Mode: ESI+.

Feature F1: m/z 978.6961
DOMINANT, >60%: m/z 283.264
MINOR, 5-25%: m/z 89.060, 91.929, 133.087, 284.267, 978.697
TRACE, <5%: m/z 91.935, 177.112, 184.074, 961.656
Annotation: C48H100NO18+; most likely C48H96O18 as [M+NH4]+. No structure assigned. It comes off at 4.6 min.
Ranked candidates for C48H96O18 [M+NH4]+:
  22% CCCCCCCCCCCCCCCC(=O)OCCOCCOCCOCCOCCOCCOCCOCCOCCOCCOCCOCCOCCOCCOCCOCCO (in silico)
  78% not listed
Peak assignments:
  89.060: C4H9O2+
  133.087: C6H13O3+
  283.264: C18H35O2+
  978.697: precursor

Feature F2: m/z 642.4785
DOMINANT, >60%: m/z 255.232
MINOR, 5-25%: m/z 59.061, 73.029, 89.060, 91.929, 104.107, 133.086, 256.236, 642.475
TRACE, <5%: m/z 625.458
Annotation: Tentatively CCCCCCCCCCCCCC(=O)OCCOCCOCCOCCOCCOCCOCCOCCOCCO or a related isomer (C32H64O11, [M+NH4]+). Likely class: Fatty Acyls. It comes off at 4.0 min.
Ranked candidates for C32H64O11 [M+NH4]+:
  69% CCCCCCCCCCCCCC(=O)OCCOCCOCCOCCOCCOCCOCCOCCOCCO
  31% not listed
Peak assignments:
  73.029: C3H5O2+
  89.060: C4H9O2+
  133.086: C6H13O3+
  255.232: C16H31O2+
  642.475: precursor

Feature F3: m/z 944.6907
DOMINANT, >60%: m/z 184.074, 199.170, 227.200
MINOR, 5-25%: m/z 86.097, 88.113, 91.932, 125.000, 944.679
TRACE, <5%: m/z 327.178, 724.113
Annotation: By mass alone: 88.113 C5H14N+, 86.097 C5H12N+. It comes off at 5.7 min.

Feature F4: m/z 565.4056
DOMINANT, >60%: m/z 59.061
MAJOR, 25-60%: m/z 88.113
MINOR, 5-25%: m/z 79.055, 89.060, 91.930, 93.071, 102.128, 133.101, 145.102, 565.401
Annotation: By mass alone: 145.102 C11H13+, 133.101 C10H13+, 102.128 C6H16N+, 93.071 C7H9+, 89.060 C4H9O2+, 88.113 C5H14N+, 79.055 C6H7+, 59.061 C2H7N2+. Ranked ion formulas (unconfirmed): C28H57N2O9+ (85% of fragment height). It comes off at 5.9 min.

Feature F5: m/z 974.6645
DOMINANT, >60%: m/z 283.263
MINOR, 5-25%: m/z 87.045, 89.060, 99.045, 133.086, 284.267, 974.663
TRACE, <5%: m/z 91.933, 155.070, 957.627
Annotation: By mass alone: 99.045 C5H7O2+, 89.060 C4H9O2+, 87.045 C4H7O2+. Often a marker: 89.060 (polyethylene glycol unit); isomers are possible. It comes off at 4.5 min.

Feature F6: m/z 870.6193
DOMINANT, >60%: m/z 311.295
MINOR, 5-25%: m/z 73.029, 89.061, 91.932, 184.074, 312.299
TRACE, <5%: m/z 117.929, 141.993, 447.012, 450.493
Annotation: Ion formula probably C48H89NO10P+. It comes off at 5.8 min.
Peak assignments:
  73.029: C3H5O2+
  184.074: C5H15NO4P+
  311.295: C20H39O2+

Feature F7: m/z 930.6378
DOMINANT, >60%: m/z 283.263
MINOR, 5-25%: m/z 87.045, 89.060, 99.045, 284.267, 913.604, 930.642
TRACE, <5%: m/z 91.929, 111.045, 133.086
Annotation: Ion formula probably C46H92NO17+. It comes off at 4.6 min.
Ranked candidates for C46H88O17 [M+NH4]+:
  18% CCCCCCCCCCCCCCCC(=O)OCCOCCOCCOCCOCCOCCOCCOCCOCCOCCOCCOCCOC(=O)CCCCC(=O)O
  82% not listed
Peak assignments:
  87.045: C4H7O2+
  89.060: C4H9O2+
  99.045: C5H7O2+
  133.086: C6H13O3+
  283.263: C18H35O2+
  930.642: precursor

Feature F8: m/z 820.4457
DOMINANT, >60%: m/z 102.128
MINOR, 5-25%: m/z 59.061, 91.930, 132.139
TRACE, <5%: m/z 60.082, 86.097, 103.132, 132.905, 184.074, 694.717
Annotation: By mass alone: 132.139 C7H18NO+, 102.128 C6H16N+, 59.061 C2H7N2+. It comes off at 5.4 min.

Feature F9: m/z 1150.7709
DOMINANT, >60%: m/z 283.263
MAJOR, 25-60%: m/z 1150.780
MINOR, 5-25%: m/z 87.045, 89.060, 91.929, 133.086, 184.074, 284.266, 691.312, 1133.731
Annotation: By mass alone: 89.060 C4H9O2+, 87.045 C4H7O2+. Often a marker: 89.060 (polyethylene glycol unit); isomers are possible. It comes off at 4.4 min.

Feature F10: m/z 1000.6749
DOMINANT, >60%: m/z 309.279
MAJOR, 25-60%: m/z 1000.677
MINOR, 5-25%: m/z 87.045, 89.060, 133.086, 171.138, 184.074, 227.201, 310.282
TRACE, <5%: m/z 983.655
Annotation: Ion formula probably C48H99NNaO18+. Another ion of the same compound would help confirm this. It comes off at 4.7 min.
Peak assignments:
  87.045: C4H7O2+
  89.060: C4H9O2+
  133.086: C6H13O3+
  171.138: C10H19O2+
  227.201: C14H27O2+
  983.655: C48H96NaO18+ loss of NH3
  1000.677: precursor

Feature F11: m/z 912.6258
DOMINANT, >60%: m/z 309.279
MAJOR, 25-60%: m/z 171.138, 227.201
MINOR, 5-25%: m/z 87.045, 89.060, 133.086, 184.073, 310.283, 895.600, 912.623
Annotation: C46H90NO16+; most likely C46H86O16 as [M+NH4]+. No structure assigned. It comes off at 4.8 min.
Ranked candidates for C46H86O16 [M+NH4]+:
  16% CCCCCCCCC=CCCCCCCCC(=O)OCCOCCOCCOCCOCCOCCOCCOCCOCCOCCOCCOC(=O)CCCCC(=O)O (in silico)
  84% not listed
Peak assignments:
  87.045: C4H7O2+
  89.060: C4H9O2+
  133.086: C6H13O3+
  171.138: C10H19O2+
  227.201: C14H27O2+
  309.279: C20H37O2+
  895.600: C46H87O16+ loss of NH3
  912.623: precursor

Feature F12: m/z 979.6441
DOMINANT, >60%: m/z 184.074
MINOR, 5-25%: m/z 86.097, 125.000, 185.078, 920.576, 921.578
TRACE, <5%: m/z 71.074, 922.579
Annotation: Mass differences fit C3H9N to 920.576. By mass alone: 86.097 C5H12N+. It comes off at 12.0 min.

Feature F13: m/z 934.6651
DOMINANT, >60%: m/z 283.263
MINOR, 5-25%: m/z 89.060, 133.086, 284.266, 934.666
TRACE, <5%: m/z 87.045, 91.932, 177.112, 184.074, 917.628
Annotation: [M+NH4]+ of C46H92O17; probably CCCCCCCCCCCCCCCC(=O)OCCOCCOCCOCCOCCOCCOCCOCCOCCOCCOCCOCCOCCOCCOCCO or a near isomer. Likely class: Fatty Acyls. It comes off at 4.6 min.
Ranked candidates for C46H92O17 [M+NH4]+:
  71% CCCCCCCCCCCCCCCC(=O)OCCOCCOCCOCCOCCOCCOCCOCCOCCOCCOCCOCCOCCOCCOCCO
  29% not listed
Peak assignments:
  89.060: C4H9O2+
  133.086: C6H13O3+
  283.263: C18H35O2+
  934.666: precursor

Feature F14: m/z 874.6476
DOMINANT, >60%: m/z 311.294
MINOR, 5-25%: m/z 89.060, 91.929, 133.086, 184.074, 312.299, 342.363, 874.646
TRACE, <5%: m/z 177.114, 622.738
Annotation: C44H92NO15+; most likely C44H88O15 as [M+NH4]+. No structure assigned. It comes off at 5.9 min.
Ranked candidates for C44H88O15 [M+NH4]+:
  22% CCCCCCCCCCCCCCCCCC(=O)OCCOCCOCCOCCOCCOCCOCCOCCOCCOCCOCCOCCOCCO (in silico)
  78% not listed
Peak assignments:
  89.060: C4H9O2+
  133.086: C6H13O3+
  177.114: C8H17O4+
  184.074: C9H12O4+•
  311.294: C20H39O2+
  874.646: precursor

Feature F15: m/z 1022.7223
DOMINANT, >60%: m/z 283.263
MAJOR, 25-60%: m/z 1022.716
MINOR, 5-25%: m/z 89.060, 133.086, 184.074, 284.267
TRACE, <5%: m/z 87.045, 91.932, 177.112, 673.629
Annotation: C50H104NO19+; most likely C50H100O19 as [M+NH4]+. No structure assigned. It comes off at 4.5 min.
Ranked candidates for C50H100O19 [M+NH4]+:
  18% CCCCCCCCCCCCCCCC(=O)OCCOCCOCCOCCOCCOCCOCCOCCOCCOCCOCCOCCOCCOCCOCCOCCOCCO (in silico)
  82% not listed
Peak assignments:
  89.060: C4H9O2+
  133.086: C6H13O3+
  177.112: C8H17O4+
  184.074: C9H12O4+•
  283.263: C18H35O2+
  1022.716: precursor

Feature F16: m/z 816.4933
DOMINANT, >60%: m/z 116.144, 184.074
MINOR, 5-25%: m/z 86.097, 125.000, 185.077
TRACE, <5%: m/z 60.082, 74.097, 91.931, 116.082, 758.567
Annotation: By mass alone: 116.144 C7H18N+, 86.097 C5H12N+. It comes off at 4.6 min.

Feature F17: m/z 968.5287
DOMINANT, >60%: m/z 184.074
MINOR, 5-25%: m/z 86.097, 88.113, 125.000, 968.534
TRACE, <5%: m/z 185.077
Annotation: By mass alone: 88.113 C5H14N+, 86.097 C5H12N+. It comes off at 6.5 min.

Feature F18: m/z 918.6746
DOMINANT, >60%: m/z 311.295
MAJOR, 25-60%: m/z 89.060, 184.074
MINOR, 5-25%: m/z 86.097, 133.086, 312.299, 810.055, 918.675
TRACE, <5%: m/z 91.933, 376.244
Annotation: By mass alone: 89.060 C4H9O2+, 86.097 C5H12N+. Often a marker: 89.060 (polyethylene glycol unit); isomers are possible. It comes off at 5.8 min.

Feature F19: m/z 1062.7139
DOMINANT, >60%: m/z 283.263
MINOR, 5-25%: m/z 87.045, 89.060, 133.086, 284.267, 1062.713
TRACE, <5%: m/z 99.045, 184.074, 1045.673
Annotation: By mass alone: 89.060 C4H9O2+, 87.045 C4H7O2+. Often a marker: 89.060 (polyethylene glycol unit); isomers are possible. It comes off at 4.5 min.

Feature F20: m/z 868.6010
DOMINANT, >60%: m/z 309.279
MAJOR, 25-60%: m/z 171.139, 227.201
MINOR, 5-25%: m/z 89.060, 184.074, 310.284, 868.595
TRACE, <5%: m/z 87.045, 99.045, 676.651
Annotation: Ion formula probably C44H86NO15+. It comes off at 4.8 min.
Ranked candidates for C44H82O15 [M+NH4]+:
  17% CCCCCCCCC=CCCCCCCCC(=O)OCCOCCOCCOCCOCCOCCOCCOCCOCCOCCOC(=O)CCCCC(=O)O (in silico)
  83% not listed
Peak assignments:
  87.045: C4H7O2+
  89.060: C4H9O2+
  99.045: C5H7O2+
  171.139: C10H19O2+
  227.201: C14H27O2+
  309.279: C20H37O2+
  868.595: precursor

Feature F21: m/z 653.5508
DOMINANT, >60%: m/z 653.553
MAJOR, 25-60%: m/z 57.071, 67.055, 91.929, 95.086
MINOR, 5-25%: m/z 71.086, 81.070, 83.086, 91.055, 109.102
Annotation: C43H73O4+; most likely C43H74O5 as [M+H-H2O]+. No structure assigned. Likely class: Glycerolipids. This scan alone may not settle the call. It comes off at 12.2 min.
Peak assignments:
  57.071: C4H9+
  67.055: C5H7+
  71.086: C5H11+
  81.070: C6H9+
  83.086: C6H11+
  91.055: C7H7+
  95.086: C7H11+
  109.102: C8H13+
  653.553: precursor

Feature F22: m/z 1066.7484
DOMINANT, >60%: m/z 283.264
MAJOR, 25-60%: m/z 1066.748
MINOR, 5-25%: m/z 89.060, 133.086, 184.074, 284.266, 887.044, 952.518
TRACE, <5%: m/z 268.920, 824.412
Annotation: C52H108NO20+; most likely C52H104O20 as [M+NH4]+. No structure assigned. It comes off at 4.5 min.
Ranked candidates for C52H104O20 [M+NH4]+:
  20% CCCCCCCCCCCCCCCC(=O)OCCOCCOCCOCCOCCOCCOCCOCCOCCOCCOCCOCCOCCOCCOCCOCCOCCOCCO (in silico)
  80% not listed
Peak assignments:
  89.060: C4H9O2+
  133.086: C6H13O3+
  283.264: C18H35O2+
  1066.748: precursor

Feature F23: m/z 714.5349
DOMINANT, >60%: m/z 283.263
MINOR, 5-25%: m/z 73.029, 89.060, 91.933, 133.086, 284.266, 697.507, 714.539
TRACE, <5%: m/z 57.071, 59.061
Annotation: [M+NH4]+ of C36H72O12; probably CCCCCCCCCCCCCCCC(=O)OCCOCCOCCOCCOCCOCCOCCOCCOCCOCCO or a near isomer. Likely class: Fatty Acyls. It comes off at 4.9 min.
Ranked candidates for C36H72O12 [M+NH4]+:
  72% CCCCCCCCCCCCCCCC(=O)OCCOCCOCCOCCOCCOCCOCCOCCOCCOCCO
  28% not listed
Peak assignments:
  57.071: C4H9+
  73.029: C3H5O2+
  89.060: C4H9O2+
  133.086: C6H13O3+
  283.263: C18H35O2+
  714.539: precursor

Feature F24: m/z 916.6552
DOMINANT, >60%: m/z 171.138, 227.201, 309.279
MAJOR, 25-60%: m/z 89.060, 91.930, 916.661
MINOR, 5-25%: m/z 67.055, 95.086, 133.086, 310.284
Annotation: Ion formula probably C46H94NO16+. This spectrum alone may not be enough to confirm it. It comes off at 4.8 min.
Ranked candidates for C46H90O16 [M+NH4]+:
  8% CCCCCCCCCCCCCCCCCC(=O)OCCOCCOCCOCCOCCOCCOCCOCCOCCOCCOCCOCCOCCOC(C)=O (in silico)
  4% CCCCCCCCCCCCCCCCCC(=O)OCCOCCOCCOCCOCCOCCOCCOCCOCCOCCOCCOCCOCCC(=O)OC
  88% not listed
Peak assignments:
  67.055: C5H7+
  89.060: C4H9O2+
  95.086: C7H11+
  133.086: C6H13O3+
  171.138: C10H19O2+
  227.201: C14H27O2+
  309.279: C20H37O2+
  916.661: precursor

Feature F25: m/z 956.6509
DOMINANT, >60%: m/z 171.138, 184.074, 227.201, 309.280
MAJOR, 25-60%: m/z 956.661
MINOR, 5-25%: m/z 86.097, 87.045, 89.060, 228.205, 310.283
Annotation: By mass alone: 89.060 C4H9O2+, 87.045 C4H7O2+, 86.097 C5H12N+. Often a marker: 89.060 (polyethylene glycol unit); isomers are possible. It comes off at 4.7 min.

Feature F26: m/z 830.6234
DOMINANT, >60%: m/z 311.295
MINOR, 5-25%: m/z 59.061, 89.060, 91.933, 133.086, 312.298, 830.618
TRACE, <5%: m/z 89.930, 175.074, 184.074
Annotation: Ion formula probably C42H88NO14+. This scan alone may not settle the call. It comes off at 5.9 min.
Ranked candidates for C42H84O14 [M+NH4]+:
  41% CCCCCCCCCCCCCCCCCC(=O)OCCOCCOCCOCCOCCOCCOCCOCCOCCOCCOCCOCCO
  59% not listed
Peak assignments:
  89.060: C4H9O2+
  133.086: C6H13O3+
  311.295: C20H39O2+
  830.618: precursor

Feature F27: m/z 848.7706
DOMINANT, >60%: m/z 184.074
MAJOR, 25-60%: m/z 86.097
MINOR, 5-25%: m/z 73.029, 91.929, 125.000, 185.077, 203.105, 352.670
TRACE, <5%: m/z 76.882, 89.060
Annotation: By mass alone: 86.097 C5H12N+, 73.029 C3H5O2+. It comes off at 8.1 min.

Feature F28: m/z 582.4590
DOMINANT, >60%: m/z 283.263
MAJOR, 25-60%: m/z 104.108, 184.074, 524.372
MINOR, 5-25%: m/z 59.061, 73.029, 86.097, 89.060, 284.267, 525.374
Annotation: By mass alone: 104.108 C5H14NO+, 89.060 C4H9O2+, 86.097 C5H12N+, 73.029 C3H5O2+, 59.061 C2H7N2+. Often a marker: 104.108 (choline), 89.060 (polyethylene glycol unit); isomers are possible. It comes off at 5.2 min.

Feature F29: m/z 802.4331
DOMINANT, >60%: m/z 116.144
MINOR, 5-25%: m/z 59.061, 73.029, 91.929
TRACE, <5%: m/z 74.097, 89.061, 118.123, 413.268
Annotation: By mass alone: 116.144 C7H18N+, 73.029 C3H5O2+, 59.061 C2H7N2+. It comes off at 5.5 min.

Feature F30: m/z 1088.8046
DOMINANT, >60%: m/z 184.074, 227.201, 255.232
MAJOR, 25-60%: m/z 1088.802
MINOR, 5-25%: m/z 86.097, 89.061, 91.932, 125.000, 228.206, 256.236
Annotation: By mass alone: 89.061 C4H9O2+, 86.097 C5H12N+. It comes off at 8.0 min.

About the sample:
Organism or sample type: Homo sapiens
MS platform: Q-Exactive
Study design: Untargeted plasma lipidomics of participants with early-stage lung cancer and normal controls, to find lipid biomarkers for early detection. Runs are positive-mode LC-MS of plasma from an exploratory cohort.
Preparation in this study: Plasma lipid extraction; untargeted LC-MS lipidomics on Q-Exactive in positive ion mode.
Clinical group: early-stage lung cancer
Material: plasma
Method: positive mode LC-MS, Q-Exactive
Title: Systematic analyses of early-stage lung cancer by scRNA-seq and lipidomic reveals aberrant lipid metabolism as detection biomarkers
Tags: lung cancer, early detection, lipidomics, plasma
